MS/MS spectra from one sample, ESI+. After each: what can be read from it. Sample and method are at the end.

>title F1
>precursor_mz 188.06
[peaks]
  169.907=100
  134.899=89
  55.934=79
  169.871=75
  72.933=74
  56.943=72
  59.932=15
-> Reads as inorganic or metal-containing ion. A better scan would help confirm this. It comes off at 0.7 min.

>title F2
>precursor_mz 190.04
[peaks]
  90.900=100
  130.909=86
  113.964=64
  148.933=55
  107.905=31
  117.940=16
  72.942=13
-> Reads as inorganic or metal-containing ion. A better scan would help confirm this. It comes off at 0.7 min.

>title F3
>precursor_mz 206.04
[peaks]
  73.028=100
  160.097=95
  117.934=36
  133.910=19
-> Reads as inorganic or metal-containing ion. A better scan would help confirm this. It comes off at 0.7 min.

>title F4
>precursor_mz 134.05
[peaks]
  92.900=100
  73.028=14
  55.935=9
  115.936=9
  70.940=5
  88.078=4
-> Reads as inorganic or metal-containing ion. It comes off at 0.7 min.

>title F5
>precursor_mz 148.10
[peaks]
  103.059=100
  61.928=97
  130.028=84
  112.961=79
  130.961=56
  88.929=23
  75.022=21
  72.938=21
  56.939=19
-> Reads as inorganic or metal-containing ion. A better scan would help confirm this. It comes off at 0.7 min.

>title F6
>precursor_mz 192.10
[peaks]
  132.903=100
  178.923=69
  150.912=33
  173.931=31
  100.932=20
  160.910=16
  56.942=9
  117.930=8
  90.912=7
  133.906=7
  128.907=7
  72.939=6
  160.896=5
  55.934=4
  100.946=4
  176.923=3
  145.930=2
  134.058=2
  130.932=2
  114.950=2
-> Reads as inorganic or metal-containing ion. It comes off at 0.7 min.

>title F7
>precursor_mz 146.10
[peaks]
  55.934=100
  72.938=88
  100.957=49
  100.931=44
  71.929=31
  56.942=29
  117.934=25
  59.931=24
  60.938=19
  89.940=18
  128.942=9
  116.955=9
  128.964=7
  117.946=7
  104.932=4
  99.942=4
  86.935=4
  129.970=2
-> Reads as inorganic or metal-containing ion. It comes off at 0.7 min.

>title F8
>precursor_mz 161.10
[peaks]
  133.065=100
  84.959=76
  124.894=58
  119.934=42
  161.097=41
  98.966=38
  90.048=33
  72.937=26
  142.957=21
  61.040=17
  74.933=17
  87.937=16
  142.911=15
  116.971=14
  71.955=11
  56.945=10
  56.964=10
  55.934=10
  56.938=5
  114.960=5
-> Reads as inorganic or metal-containing ion. A better scan would help confirm this. It comes off at 0.7 min.

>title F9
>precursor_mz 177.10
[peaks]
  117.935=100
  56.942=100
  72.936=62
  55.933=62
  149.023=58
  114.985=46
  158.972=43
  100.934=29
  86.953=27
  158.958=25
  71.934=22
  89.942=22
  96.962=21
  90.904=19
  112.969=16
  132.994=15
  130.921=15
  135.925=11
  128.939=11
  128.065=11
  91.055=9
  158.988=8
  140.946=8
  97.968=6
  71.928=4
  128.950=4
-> Reads as inorganic or metal-containing ion. It comes off at 0.7 min.

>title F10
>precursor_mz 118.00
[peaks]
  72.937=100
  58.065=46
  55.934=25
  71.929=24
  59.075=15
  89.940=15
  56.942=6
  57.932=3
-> Reads as inorganic or metal-containing ion. It comes off at 0.7 min.

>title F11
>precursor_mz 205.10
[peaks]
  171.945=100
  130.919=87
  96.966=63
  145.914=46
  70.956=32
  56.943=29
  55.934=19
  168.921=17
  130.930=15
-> Reads as inorganic or metal-containing ion. A better scan would help confirm this. It comes off at 0.7 min.

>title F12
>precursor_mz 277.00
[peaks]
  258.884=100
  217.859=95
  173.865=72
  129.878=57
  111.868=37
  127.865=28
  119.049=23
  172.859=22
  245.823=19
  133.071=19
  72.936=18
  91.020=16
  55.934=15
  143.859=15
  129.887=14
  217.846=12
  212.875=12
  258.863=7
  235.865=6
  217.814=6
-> Reads as inorganic or metal-containing ion. It comes off at 0.7 min.

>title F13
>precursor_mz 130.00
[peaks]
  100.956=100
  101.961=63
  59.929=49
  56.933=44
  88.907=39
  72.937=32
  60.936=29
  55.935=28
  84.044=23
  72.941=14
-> Reads as inorganic or metal-containing ion. It comes off at 0.7 min.

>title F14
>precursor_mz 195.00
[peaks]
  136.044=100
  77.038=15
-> Reads as inorganic or metal-containing ion. A better scan would help confirm this. It comes off at 0.7 min.

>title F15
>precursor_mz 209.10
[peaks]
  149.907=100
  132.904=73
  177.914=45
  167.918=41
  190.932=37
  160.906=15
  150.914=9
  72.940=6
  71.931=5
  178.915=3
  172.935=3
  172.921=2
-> Reads as inorganic or metal-containing ion. It comes off at 0.7 min.

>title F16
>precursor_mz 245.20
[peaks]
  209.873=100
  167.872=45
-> Reads as inorganic or metal-containing ion. A better scan would help confirm this. It comes off at 0.7 min.

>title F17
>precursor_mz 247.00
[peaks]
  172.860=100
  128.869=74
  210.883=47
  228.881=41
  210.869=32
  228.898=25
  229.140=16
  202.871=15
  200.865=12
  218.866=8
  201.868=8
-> Reads as inorganic or metal-containing ion. It comes off at 0.7 min.

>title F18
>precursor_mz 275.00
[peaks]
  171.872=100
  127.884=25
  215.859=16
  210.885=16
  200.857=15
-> Reads as inorganic or metal-containing ion. A better scan would help confirm this. It comes off at 0.7 min.

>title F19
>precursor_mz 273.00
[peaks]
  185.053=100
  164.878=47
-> Reads as inorganic or metal-containing ion. A better scan would help confirm this. It comes off at 0.7 min.

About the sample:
Source: Mus musculus
Acquired on: ABI Sciex 5600 TripleTOF
This injection: material: serum; treatment: none (chow diet); genotype: wild type; chromatography: Reversed phase; ACQUITY UPLC BEH C18 (100 x 2.1mm,1.7um)
Study: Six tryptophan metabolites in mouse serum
